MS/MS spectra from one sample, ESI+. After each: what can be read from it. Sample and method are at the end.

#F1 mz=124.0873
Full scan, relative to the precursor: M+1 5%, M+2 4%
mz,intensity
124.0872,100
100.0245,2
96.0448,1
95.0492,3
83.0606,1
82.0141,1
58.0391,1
Tentative composition C6H10N3+. A better scan would help confirm this. Eluted at 1.1 min. Collision energy 30.

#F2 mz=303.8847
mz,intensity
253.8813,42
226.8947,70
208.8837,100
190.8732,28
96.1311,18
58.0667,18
Likely inorganic or metal-containing ion. Confidence 0.80. Eluted at 1.1 min. Collision energy 30.

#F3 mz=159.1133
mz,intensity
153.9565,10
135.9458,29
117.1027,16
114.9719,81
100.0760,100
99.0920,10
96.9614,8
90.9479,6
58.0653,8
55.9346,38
Tentatively N-(3-acetamidopropyl)acetamide, CC(=O)NCCCNC(C)=O or a related isomer (C7H14N2O2, [M+H]+). Much of the strong signal is not assigned to this ion. The spectrum may be mixed. Eluted at 1.1 min. Collision energy 30.

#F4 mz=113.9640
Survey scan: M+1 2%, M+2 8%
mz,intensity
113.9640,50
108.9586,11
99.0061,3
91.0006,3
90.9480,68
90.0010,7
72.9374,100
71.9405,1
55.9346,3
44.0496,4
Probably not a sample metabolite as such: iron adduct ion, FeC2H4NO+. Confidence 0.97. Eluted at 1.1 min. Collision energy 30.

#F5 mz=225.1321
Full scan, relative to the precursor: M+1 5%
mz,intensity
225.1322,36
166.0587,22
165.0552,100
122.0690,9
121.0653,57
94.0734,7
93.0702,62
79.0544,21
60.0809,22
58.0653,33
Ion formula C12H18NO3+; adduct and structure open. What was isolated is the M+1 isotope of that ion. Confidence 0.98. Eluted at 1.1 min. Collision energy 30.

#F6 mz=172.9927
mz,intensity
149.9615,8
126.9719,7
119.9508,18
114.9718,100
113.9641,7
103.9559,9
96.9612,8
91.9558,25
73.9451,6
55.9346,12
Likely inorganic or metal-containing ion. Confidence 0.80. The spectrum may be mixed. Eluted at 1.1 min. Collision energy 30.

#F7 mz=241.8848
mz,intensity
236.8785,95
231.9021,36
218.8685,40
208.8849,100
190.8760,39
Likely inorganic or metal-containing ion. Confidence 0.80. Eluted at 1.1 min. Collision energy 30.

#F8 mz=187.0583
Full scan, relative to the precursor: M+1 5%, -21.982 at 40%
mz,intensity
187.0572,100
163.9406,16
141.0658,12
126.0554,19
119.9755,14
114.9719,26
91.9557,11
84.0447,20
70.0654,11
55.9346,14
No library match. No confident formula. Fragments with one fitting formula: 141.0658 C6H9N2O2+, 84.0447 C4H6NO+. Commonly read as 84.0447 (glutamate or glutamine fragment), though other structures fit. Eluted at 1.1 min. Collision energy 30.

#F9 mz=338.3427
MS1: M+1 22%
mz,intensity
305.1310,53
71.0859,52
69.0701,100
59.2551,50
Tentative composition C22H44NO+. Confidence 0.89. Eluted at 1.1 min. Collision energy 30.
Chance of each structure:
- N-hexadecylcyclopentanecarboxamide, CCCCCCCCCCCCCCCCNC(=O)C1CCCC1 as [M+H]+, p=16%
- 6-(hexadecylamino)hexanoic acid, CCCCCCCCCCCCCCCCNCCCCCC(=O)O as [M+H-H2O]+, p=4%
- other, p=80%
Assigned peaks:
- 71.0859 C5H11+
- 69.0701 C5H9+

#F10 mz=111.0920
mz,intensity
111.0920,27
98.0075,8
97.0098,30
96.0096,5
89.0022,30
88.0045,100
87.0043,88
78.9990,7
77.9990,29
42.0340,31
Tentative composition C6H11N2+. The call may need more than this one scan. Much of the strong signal is not assigned to this ion. The spectrum may be mixed. Eluted at 1.1 min. Collision energy 30.

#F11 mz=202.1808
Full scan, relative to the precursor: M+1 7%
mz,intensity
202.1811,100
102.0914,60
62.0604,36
Tentatively 4-Hydroxy-1-(2-hydroxyethyl)-2,2,6,6-tetramethylpiperidine, CC1(C)CC(O)CC(C)(C)N1CCO (C11H23NO2, [M+H]+). Confidence 0.70. Eluted at 1.1 min. Collision energy 30.
Chance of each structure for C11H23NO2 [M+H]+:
- 4-Hydroxy-1-(2-hydroxyethyl)-2,2,6,6-tetramethylpiperidine, CC1(C)CC(O)CC(C)(C)N1CCO, p=70%
- other, p=30%
Assigned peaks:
- 202.1811 C11H24NO2+ precursor
- 102.0914 C5H12NO+
- 62.0604 C2H8NO+

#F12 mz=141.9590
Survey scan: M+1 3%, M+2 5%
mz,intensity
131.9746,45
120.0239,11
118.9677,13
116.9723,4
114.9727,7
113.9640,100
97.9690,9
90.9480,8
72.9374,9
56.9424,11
Likely inorganic or metal-containing ion. Confidence 0.80. Eluted at 1.1 min. Collision energy 30.

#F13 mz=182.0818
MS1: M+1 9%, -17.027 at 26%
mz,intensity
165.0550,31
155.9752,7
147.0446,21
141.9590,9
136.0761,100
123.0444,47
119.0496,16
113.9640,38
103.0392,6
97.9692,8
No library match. No confident formula. Neutral losses: NH3 to 165.0550, H2O + NH3 to 147.0446, CH2O2 to 136.0761. Fragments with one fitting formula: 136.0761 C8H10NO+, 123.0444 C7H7O2+, 103.0392 C4H7O3+. Commonly read as 136.0761 (tyrosine immonium), though other structures fit. Eluted at 1.1 min. Collision energy 30.

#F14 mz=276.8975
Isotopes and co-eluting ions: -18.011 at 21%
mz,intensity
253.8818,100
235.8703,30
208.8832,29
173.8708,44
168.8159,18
Likely inorganic or metal-containing ion. Confidence 0.65. Eluted at 1.1 min. Collision energy 30.

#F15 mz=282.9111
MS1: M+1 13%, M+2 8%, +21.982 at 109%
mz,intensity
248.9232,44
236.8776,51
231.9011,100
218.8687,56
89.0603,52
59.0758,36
Likely inorganic or metal-containing ion. Confidence 0.80. Eluted at 1.1 min. Collision energy 30.

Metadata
Mass spectrometer: Thermo Orbitrap Exploris 120
Sample: method: positive ion mode; treatment: thermophilic isolate inoculated, 55 C for 48 hours; group: thermophile; strain: isolate FR1; material: sterilized milk culture; chromatography: Reversed phase; ACQUITY UPLC HSS T3 (150 x 2.1mm,1.8um)
Dataset: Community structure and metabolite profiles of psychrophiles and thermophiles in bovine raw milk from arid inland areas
